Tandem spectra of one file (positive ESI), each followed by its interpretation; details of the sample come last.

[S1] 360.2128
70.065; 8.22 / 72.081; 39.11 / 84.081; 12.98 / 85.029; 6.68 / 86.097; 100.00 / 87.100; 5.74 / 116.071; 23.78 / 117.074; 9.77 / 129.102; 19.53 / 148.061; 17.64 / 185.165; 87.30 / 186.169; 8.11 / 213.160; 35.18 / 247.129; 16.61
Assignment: Tentatively Leu-Val-Glu, CC(C)CC(N)C(=O)NC(C(=O)NC(CCC(=O)O)C(=O)O)C(C)C or a related isomer (C16H29N3O6, [M+H]+). Likely class: Polypeptides. tR 37 s.
Annotated peaks: m/z 70.065 C4H8N+ | m/z 72.081 C4H10N+ | m/z 84.081 C5H10N+ | m/z 85.029 C4H5O2+ | m/z 86.097 C5H12N+ | m/z 116.071 C5H10NO2+ | m/z 129.102 C6H13N2O+ | m/z 148.061 C5H10NO4+ | m/z 185.165 C10H21N2O+ loss of C6H9NO5 | m/z 213.160 C11H21N2O2+ loss of C5H9NO4 | m/z 247.129 C10H19N2O5+ loss of C6H11NO
Ranked candidates for C16H29N3O6 [M+H]+: Val-Ile-Glu, CCC(C)C(NC(=O)C(N)C(C)C)C(=O)NC(CCC(=O)O)C(=O)O, p=0.06 | Leu-Val-Glu, CC(C)CC(N)C(=O)NC(C(=O)NC(CCC(=O)O)C(=O)O)C(C)C, p=0.04 | Ile-Val-Glu, CCC(C)C(N)C(=O)NC(C(=O)NC(CCC(=O)O)C(=O)O)C(C)C, p=0.04 | not listed, p=0.86

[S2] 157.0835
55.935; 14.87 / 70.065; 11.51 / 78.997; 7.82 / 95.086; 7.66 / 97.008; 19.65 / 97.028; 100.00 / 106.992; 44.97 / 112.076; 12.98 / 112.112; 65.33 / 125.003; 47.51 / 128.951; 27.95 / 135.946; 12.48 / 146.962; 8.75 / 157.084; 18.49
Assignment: Fragments with one fitting formula: 112.076 C6H10NO+, 97.028 C5H5O2+. tR 37 s.

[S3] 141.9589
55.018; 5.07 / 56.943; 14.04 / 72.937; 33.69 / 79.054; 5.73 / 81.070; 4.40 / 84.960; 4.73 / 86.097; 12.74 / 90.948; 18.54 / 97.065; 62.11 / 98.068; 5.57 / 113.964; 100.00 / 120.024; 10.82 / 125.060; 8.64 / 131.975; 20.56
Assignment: Probably not a sample metabolite as such: iron adduct ion, FeC3H4NO2+. tR 39 s.

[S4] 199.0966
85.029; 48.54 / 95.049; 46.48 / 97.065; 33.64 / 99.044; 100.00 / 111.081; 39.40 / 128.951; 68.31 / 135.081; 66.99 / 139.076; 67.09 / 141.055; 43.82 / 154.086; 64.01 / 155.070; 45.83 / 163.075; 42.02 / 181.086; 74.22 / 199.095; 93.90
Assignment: Losses from the precursor: H2O to 181.086, 2 H2O to 163.075, C2H4O2 to 139.076, CH2O2 + H2O to 135.081. Fragments with one fitting formula: 155.070 C8H11O3+, 154.086 C8H12NO2+, 141.055 C7H9O3+, 139.076 C8H11O2+, 135.081 C9H11O+, 111.081 C7H11O+, 99.044 C5H7O2+, 97.065 C6H9O+, 95.049 C6H7O+, 85.029 C4H5O2+. tR 39 s.

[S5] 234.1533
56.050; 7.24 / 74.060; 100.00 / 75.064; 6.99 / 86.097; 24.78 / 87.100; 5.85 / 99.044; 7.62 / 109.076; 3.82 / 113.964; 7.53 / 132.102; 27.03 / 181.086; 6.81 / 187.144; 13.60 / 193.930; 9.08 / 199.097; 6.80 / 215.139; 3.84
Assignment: Likely formula C10H20N2O4 ([M+H]+, ion C10H21N2O4+). Likely class: Carboxylic acids and derivatives. The selected precursor is its M+1 isotope peak. tR 40 s.

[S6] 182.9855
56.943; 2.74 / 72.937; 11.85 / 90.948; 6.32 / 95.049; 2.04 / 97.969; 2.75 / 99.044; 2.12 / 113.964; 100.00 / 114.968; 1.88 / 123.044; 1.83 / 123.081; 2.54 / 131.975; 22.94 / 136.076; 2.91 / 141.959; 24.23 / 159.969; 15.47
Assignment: Reads as inorganic or metal-containing ion. tR 40 s.

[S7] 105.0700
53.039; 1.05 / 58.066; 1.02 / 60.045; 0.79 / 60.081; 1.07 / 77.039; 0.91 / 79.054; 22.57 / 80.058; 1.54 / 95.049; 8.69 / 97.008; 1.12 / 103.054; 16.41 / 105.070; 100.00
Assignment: Composition C8H9+; not identified further. May be an in-source fragment. tR 41 s.

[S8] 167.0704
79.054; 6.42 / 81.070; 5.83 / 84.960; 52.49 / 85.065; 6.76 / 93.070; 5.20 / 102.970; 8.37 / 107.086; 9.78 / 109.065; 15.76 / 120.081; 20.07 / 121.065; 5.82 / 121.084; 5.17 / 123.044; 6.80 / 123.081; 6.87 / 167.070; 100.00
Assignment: Losses from the precursor: CO2 to 123.081, CH2O2 to 121.065, C3H2O3 to 81.070. Fragments with one fitting formula: 123.081 C8H11O+, 123.044 C7H7O2+, 121.065 C8H9O+, 109.065 C7H9O+, 107.086 C8H11+, 93.070 C7H9+, 85.065 C5H9O+, 81.070 C6H9+, 79.054 C6H7+. tR 42 s.

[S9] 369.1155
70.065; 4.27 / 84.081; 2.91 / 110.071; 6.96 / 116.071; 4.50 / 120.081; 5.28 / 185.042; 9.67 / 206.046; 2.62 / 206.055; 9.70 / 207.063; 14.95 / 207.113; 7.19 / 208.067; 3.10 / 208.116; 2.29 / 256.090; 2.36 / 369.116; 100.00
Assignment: Formula candidates: C13H17N6O7+, score 0.34. Losses from the precursor: C6H10O5 to 207.063. Fragments with one fitting formula: 120.081 C8H10N+, 116.071 C5H10NO2+, 110.071 C5H8N3+, 84.081 C5H10N+, 70.065 C4H8N+. tR 42 s.

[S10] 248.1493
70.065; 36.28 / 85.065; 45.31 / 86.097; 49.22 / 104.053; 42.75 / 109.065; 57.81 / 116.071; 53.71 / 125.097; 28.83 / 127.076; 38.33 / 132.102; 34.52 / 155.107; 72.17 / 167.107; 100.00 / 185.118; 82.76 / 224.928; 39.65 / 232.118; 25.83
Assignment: Ion formula probably C11H22NO5+. tR 43 s.
Annotated peaks: m/z 85.065 C5H9O+ loss of C6H13NO4 | m/z 109.065 C7H9O+ loss of C4H13NO4 | m/z 125.097 C8H13O+ loss of C3H9NO4 | m/z 127.076 C7H11O2+ loss of C4H11NO3 | m/z 155.107 C9H15O2+ loss of C2H7NO3 | m/z 167.107 C10H15O2+ loss of CH7NO3 | m/z 185.118 C10H17O3+ loss of CH5NO2 | m/z 232.118 C10H18NO5+ loss of CH4

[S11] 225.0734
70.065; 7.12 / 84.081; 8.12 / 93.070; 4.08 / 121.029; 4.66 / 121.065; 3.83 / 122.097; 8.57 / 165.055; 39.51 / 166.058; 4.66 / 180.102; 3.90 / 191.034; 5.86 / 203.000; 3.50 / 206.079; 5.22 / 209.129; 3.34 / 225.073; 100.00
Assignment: Fragments with one fitting formula: 93.070 C7H9+, 70.065 C4H8N+. tR 43 s.

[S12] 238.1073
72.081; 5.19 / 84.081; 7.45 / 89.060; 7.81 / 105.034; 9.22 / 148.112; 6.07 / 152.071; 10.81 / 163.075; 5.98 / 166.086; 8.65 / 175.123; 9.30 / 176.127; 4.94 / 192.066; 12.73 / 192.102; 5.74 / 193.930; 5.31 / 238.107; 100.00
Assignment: Likely formula C12H15NO4 ([M+H]+, ion C12H16NO4+). tR 43 s.
Annotated peaks: m/z 72.081 C4H10N+ loss of C8H6O4 | m/z 84.081 C5H10N+ loss of C7H6O4 | m/z 89.060 C4H9O2+ loss of C8H7NO2 | m/z 105.034 C7H5O+ loss of C5H11NO3 | m/z 148.112 C10H14N+ loss of C2H2O4 | m/z 152.071 C8H10NO2+ loss of C4H6O2 | m/z 163.075 C10H11O2+ loss of C2H5NO2 | m/z 166.086 C9H12NO2+ loss of C3H4O2 | m/z 192.066 C10H10NO3+ loss of C2H6O | m/z 192.102 C11H14NO2+ loss of CH2O2 | m/z 238.107 C12H16NO4+ (precursor)
Ranked candidates for C12H15NO4 [M+H]+: 3-(3,4-dihydroxyphenyl)-2-(prop-2-enylamino)propanoic acid, C=CCNC(Cc1ccc(O)c(O)c1)C(=O)O, p=0.08 | C=C(C)NC(Cc1ccc(O)c(O)c1)C(=O)O (in silico), p=0.05 | prop-2-enyl (2S)-2-amino-3-(3,4-dihydroxyphenyl)propanoate, C=CCOC(=O)C(N)Cc1ccc(O)c(O)c1, p=0.03 | not listed, p=0.84

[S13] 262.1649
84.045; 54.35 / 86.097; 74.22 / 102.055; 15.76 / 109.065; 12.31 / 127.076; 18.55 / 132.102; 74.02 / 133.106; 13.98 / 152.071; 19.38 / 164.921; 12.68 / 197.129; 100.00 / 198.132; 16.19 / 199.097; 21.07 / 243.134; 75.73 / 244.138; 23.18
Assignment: Ion formula probably C12H24NO5+. A better scan would help confirm this. tR 44 s.
Annotated peaks: m/z 84.045 C4H6NO+ loss of C8H18O4 | m/z 86.097 C5H12N+ loss of C7H12O5 | m/z 102.055 C4H8NO2+ loss of C8H16O3 | m/z 109.065 C7H9O+ loss of C5H15NO4 | m/z 127.076 C7H11O2+ loss of C5H13NO3 | m/z 132.102 C6H14NO2+ loss of C6H10O3 | m/z 199.097 C10H15O4+ loss of C2H9NO

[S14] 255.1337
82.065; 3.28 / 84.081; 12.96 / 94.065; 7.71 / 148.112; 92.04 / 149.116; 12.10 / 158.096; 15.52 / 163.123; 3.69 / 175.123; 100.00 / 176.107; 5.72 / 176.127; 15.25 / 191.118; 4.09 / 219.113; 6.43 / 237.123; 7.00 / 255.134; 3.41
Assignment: Tentatively pyrraline, NC(CCCCn1c(C=O)ccc1CO)C(=O)O (C12H18N2O4, [M+H]+). Likely class: Carboxylic acids and derivatives. tR 44 s.
Annotated peaks: m/z 84.081 C5H10N+ loss of C7H9NO4 | m/z 94.065 C6H8N+ loss of C6H11NO4 | m/z 148.112 C10H14N+ loss of C2H5NO4 | m/z 158.096 C11H12N+ loss of CH7NO4 | m/z 175.123 C11H15N2+ loss of CH4O4 | m/z 176.107 C11H14NO+ loss of CH5NO3 | m/z 191.118 C11H15N2O+ loss of CH2O2 + H2O | m/z 219.113 C12H15N2O2+ loss of 2 H2O | m/z 237.123 C12H17N2O3+ loss of H2O | m/z 255.134 C12H19N2O4+ (precursor)
Ranked candidates for C12H18N2O4 [M+H]+: pyrraline, NC(CCCCn1c(C=O)ccc1CO)C(=O)O, p=0.69 | NC(CCCCc1cc(CO)[nH]c1C=O)C(=O)O, p=0.04 | not listed, p=0.27

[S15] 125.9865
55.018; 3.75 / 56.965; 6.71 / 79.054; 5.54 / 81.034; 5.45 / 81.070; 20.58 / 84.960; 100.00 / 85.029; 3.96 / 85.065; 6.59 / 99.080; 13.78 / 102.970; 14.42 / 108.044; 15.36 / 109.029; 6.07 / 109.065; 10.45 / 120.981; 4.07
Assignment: Probably not a sample metabolite as such: calcium adduct ion, CaC3H4NO2+. tR 44 s.

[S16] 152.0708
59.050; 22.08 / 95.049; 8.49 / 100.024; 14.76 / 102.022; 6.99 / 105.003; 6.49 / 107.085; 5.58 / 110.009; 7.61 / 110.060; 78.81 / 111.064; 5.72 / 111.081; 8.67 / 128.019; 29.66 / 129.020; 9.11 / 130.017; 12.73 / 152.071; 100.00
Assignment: Likely Acetaminophen, CC(=O)Nc1ccc(O)cc1 or a close isomer (C8H9NO2, [M+H]+). tR 45 s.
Annotated peaks: m/z 59.050 C3H7O+ loss of C5H3NO | m/z 95.049 C6H7O+ loss of C2H3NO | m/z 110.060 C6H8NO+ loss of C2H2O | m/z 152.071 C8H10NO2+ (precursor)
Ranked candidates for C8H9NO2 [M+H]+: Acetaminophen, CC(=O)Nc1ccc(O)cc1, p=0.38 | not listed, p=0.62

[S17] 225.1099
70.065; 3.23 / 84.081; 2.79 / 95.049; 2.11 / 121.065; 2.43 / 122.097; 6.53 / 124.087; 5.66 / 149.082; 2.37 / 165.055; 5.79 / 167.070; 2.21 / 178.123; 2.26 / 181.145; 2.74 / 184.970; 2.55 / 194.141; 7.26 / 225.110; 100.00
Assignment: Fragments with one fitting formula: 167.070 C9H11O3+, 149.082 C7H9N4+, 124.087 C6H10N3+, 122.097 C8H12N+, 84.081 C5H10N+, 70.065 C4H8N+. tR 45 s.

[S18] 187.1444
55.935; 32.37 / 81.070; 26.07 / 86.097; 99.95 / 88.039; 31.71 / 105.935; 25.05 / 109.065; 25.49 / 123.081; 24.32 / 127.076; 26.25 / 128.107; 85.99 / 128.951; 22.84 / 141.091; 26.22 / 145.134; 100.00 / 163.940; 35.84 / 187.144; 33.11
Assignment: [M+H]+ of C9H18N2O2, probably N-(5-acetamidopentyl)acetamide, CC(=O)NCCCCCNC(C)=O. Likely class: Carboxylic acids and derivatives. tR 46 s.
Annotated peaks: m/z 81.070 C6H9+ loss of C3H10N2O2 | m/z 86.097 C5H12N+ loss of C4H7NO2 | m/z 88.039 C3H6NO2+ loss of C6H13N | m/z 109.065 C7H9O+ loss of C2H10N2O | m/z 123.081 C8H11O+ loss of CH8N2O | m/z 127.076 C7H11O2+ loss of C2H8N2 | m/z 128.107 C7H14NO+ (*CCCCCNC(C)=O) | m/z 141.091 C8H13O2+ loss of CH6N2 | m/z 145.134 C7H17N2O+ loss of C2H2O | m/z 187.144 C9H19N2O2+ (precursor)
Ranked candidates for C9H18N2O2 [M+H]+: N-(5-acetamidopentyl)acetamide, CC(=O)NCCCCCNC(C)=O, p=0.72 | not listed, p=0.28

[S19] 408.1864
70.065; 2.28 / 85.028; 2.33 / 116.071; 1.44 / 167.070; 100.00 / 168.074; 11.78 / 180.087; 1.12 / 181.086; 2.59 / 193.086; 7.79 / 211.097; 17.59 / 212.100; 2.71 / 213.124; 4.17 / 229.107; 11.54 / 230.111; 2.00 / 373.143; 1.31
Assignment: Tentatively COc1cc(CC(O)CO)cc(OC)c1OC1OC(CO)C(O)C(O)C1O or a related isomer (C17H26O10, [M+NH4]+). tR 47 s.
Annotated peaks: m/z 167.070 C9H11O3+ | m/z 193.086 C11H13O3+ | m/z 211.097 C11H15O4+ loss of C6H15NO6 | m/z 229.107 C11H17O5+ loss of C6H13NO5
Ranked candidates for C17H26O10 [M+NH4]+: COc1cc(CC(O)CO)cc(OC)c1OC1OC(CO)C(O)C(O)C1O, p=0.53 | Todatriol glucoside, COc1cc(CC(O)COC2OC(CO)C(O)C(O)C2O)cc(O)c1OC, p=0.10 | COc1cc(CC(O)COC2OC(CO)C(O)C(O)C2O)cc(OC)c1O, p=0.06 | not listed, p=0.31

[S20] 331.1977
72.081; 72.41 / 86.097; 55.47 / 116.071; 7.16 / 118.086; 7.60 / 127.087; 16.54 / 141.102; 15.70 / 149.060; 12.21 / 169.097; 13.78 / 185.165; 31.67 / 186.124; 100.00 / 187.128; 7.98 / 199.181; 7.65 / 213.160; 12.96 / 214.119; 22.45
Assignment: Tentatively Asn-Val-Val, CC(C)C(NC(=O)C(NC(=O)C(N)CC(N)=O)C(C)C)C(=O)O or a related isomer (C14H26N4O5, [M+H]+). Likely class: Polypeptides. tR 47 s.
Annotated peaks: m/z 72.081 C4H10N+ | m/z 86.097 C5H12N+ | m/z 116.071 C5H10NO2+ | m/z 118.086 C5H12NO2+ | m/z 127.087 C6H11N2O+ | m/z 141.102 C7H13N2O+ loss of C7H14N2O4 | m/z 149.060 C9H9O2+ loss of C5H18N4O3 | m/z 169.097 C8H13N2O2+ loss of C6H14N2O3 | m/z 185.165 C10H21N2O+ loss of C4H6N2O4 | m/z 186.124 C8H16N3O2+ loss of C6H11NO3 | m/z 199.181 C11H23N2O+ loss of C3H4N2O4 | m/z 213.160 C11H21N2O2+ loss of C3H6N2O3 | m/z 214.119 C9H16N3O3+ loss of C5H11NO2
Ranked candidates for C14H26N4O5 [M+H]+: Asn-Val-Val, CC(C)C(NC(=O)C(NC(=O)C(N)CC(N)=O)C(C)C)C(=O)O, p=0.37 | not listed, p=0.63

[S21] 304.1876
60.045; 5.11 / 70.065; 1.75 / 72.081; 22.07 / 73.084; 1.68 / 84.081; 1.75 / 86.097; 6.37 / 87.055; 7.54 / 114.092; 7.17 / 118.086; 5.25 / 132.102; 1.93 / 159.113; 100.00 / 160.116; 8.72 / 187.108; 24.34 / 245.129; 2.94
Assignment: Tentatively Ser-Val-Val, CC(C)C(NC(=O)C(NC(=O)C(N)CO)C(C)C)C(=O)O or a related isomer (C13H25N3O5, [M+H]+). Likely class: Polypeptides. tR 48 s.
Annotated peaks: m/z 60.045 C2H6NO+ | m/z 72.081 C4H10N+ | m/z 86.097 C5H12N+ | m/z 87.055 C3H7N2O+ | m/z 114.092 C6H12NO+ loss of C7H14N2O4 | m/z 118.086 C5H12NO2+ loss of C8H14N2O3 | m/z 159.113 C7H15N2O2+ loss of C6H11NO3 | m/z 187.108 C8H15N2O3+ loss of C5H11NO2
Ranked candidates for C13H25N3O5 [M+H]+: Ser-Val-Val, CC(C)C(NC(=O)C(NC(=O)C(N)CO)C(C)C)C(=O)O, p=0.66 | not listed, p=0.34

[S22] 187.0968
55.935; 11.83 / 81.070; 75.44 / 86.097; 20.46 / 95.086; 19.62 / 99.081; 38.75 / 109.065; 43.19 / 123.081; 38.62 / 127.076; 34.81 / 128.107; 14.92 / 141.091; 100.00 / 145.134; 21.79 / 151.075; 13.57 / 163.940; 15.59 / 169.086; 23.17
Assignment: Losses from the precursor: H2O to 169.086, CH2O2 to 141.091, C2H4O2 to 127.076, CH2O2 + H2O to 123.081. Fragments with one fitting formula: 169.086 C9H13O3+, 141.091 C8H13O2+, 127.076 C7H11O2+, 123.081 C8H11O+, 109.065 C7H9O+, 99.081 C6H11O+, 95.086 C7H11+, 81.070 C6H9+. tR 48 s.

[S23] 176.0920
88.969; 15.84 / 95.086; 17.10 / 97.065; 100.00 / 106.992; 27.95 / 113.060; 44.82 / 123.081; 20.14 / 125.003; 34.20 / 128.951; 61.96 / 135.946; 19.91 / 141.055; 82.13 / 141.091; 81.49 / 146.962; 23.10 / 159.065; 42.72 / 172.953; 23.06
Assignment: Composition C7H14NO4+; not identified further. Some main peaks are unassigned, so the spectrum may be mixed. tR 48 s.

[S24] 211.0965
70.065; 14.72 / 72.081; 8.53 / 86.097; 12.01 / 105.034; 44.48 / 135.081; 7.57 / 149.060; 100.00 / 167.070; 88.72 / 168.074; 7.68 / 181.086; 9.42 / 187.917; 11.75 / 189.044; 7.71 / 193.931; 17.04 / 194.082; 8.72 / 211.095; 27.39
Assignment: Fragments with one fitting formula: 167.070 C9H11O3+, 135.081 C9H11O+, 72.081 C4H10N+, 70.065 C4H8N+. tR 49 s.

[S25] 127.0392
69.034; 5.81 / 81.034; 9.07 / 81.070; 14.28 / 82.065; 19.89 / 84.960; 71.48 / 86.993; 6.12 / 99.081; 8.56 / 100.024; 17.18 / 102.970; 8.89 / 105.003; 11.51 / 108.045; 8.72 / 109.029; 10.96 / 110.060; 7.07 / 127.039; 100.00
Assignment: Ion formula probably C6H7O3+. A better scan would help confirm this. Some main peaks are unassigned, so the spectrum may be mixed. tR 49 s.

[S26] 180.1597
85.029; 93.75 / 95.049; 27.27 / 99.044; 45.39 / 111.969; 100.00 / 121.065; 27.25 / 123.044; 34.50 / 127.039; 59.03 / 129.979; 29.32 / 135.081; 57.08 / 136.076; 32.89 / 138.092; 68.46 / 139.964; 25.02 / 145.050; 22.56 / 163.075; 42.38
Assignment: Reads as inorganic or metal-containing ion. A better scan would help confirm this. tR 49 s.

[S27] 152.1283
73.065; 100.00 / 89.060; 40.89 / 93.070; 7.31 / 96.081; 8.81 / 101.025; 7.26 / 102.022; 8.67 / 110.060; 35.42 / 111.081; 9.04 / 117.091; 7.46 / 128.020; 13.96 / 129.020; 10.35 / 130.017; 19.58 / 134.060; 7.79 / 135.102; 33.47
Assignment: Tentatively 2-(2-Ethoxyethoxy)ethanol, CCOCCOCCO (C6H14O3, [M+NH4]+). Likely class: Organooxygen compounds. tR 50 s.
Annotated peaks: m/z 73.065 C4H9O+ loss of C2H9NO2 | m/z 89.060 C4H9O2+ loss of C2H9NO | m/z 117.091 C6H13O2+ loss of H2O + NH3 | m/z 135.102 C6H15O3+ loss of NH3
Ranked candidates for C6H14O3 [M+NH4]+: 2-(2-Ethoxyethoxy)ethanol, CCOCCOCCO, p=0.69 | not listed, p=0.31

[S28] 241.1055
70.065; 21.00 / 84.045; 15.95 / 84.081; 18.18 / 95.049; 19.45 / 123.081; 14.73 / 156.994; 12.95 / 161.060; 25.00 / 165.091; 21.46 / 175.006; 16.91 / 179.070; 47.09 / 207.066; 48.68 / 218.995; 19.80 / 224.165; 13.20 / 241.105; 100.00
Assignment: Fragments with one fitting formula: 123.081 C8H11O+, 95.049 C6H7O+, 84.081 C5H10N+, 84.045 C4H6NO+, 70.065 C4H8N+. tR 50 s.

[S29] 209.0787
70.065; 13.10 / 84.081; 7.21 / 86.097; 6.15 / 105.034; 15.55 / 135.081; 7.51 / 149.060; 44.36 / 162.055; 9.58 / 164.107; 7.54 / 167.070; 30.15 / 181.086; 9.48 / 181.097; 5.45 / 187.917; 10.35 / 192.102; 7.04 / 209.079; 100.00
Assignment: Fragments with one fitting formula: 70.065 C4H8N+. tR 51 s.
